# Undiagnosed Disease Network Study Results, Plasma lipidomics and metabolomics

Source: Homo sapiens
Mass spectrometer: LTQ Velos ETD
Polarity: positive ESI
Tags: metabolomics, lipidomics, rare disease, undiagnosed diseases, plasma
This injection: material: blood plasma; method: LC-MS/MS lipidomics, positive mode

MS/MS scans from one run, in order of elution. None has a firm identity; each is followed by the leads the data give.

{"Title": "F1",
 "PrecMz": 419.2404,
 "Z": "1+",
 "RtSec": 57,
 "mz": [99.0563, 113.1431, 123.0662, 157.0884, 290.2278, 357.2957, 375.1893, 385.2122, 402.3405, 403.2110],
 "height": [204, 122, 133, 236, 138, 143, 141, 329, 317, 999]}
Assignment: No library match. No formula scored well. Fragments with one fitting formula: 99.0563 C4H7N2O+.

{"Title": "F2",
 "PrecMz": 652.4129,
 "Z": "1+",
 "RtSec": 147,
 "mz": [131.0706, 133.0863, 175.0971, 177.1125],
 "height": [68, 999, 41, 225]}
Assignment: [M+NH4]+ of C28H58O15, probably HO-PEG14-OH, OCCOCCOCCOCCOCCOCCOCCOCCOCCOCCOCCOCCOCCOCCO. Class: Organooxygen compounds.
Chance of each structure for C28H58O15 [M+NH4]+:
  HO-PEG14-OH, OCCOCCOCCOCCOCCOCCOCCOCCOCCOCCOCCOCCOCCOCCO (82%)
  other (18%)
Peaks:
  131.0706 C6H11O3+
  133.0863 C6H13O3+
  175.0971 C8H15O4+
  177.1125 C8H17O4+

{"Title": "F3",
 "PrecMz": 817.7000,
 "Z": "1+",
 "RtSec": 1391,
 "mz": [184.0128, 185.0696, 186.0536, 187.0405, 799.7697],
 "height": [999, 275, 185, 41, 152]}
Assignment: A weak lead: SM 42:1;O2, C47H95N2O6P, [M+H]+. What was isolated is the M+2 isotope of that ion.

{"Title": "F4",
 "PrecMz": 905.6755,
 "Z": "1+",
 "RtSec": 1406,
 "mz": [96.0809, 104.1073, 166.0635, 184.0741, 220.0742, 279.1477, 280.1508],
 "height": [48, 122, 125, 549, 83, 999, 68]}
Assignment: Tentative composition C52H94N2O8P+.
Peaks:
  96.0809 C6H10N+
  104.1073 C5H14NO+
  166.0635 C5H13NO3P+
  184.0741 C5H15NO4P+
  220.0742 C8H15NO4P+
  279.1477 C11H24N2O4P+

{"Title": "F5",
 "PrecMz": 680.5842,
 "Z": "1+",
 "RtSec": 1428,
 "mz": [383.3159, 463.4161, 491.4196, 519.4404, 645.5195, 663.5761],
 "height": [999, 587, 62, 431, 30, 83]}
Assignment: Tentative composition C41H78NO6+.
Peaks:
  383.3159 C23H43O4+
  463.4161 C30H55O3+
  519.4404 C33H59O4+

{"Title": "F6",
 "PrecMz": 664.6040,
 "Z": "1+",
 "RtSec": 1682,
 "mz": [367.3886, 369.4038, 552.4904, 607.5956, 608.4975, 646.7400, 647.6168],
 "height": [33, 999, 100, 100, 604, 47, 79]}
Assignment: Tentative composition C45H78NO2+. A better scan would help confirm this. Some main peaks are unassigned, so the spectrum may be mixed.

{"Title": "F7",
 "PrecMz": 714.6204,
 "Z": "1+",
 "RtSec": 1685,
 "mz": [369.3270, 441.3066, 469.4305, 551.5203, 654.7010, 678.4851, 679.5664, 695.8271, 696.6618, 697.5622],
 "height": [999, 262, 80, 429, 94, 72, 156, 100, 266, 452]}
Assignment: Tentative composition C49H80NO2+. A better scan would help confirm this.

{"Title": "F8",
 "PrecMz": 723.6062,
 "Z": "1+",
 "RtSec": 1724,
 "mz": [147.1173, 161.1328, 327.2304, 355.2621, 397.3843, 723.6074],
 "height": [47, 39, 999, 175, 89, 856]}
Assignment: Tentatively SE 29:1/20:4, CCC=CCC=CCC=CCC=CCCCCCCC(=O)OC1CCC2(C)C(=CCC3C2CCC2(C)C(C(C)CCC(CC)C(C)C)CCC32)C1 or a related isomer (C49H80O2, [M+Na]+).
Chance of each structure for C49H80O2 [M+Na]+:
  SE 29:1/20:4, CCC=CCC=CCC=CCC=CCCCCCCC(=O)OC1CCC2(C)C(=CCC3C2CCC2(C)C(C(C)CCC(CC)C(C)C)CCC32)C1 (69%)
  other (31%)
Peaks:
  147.1173 C11H15+
  327.2304 C20H32NaO2+
  355.2621 C22H36NaO2+
  397.3843 C29H49+
  723.6074 C49H80NaO2+ (precursor)
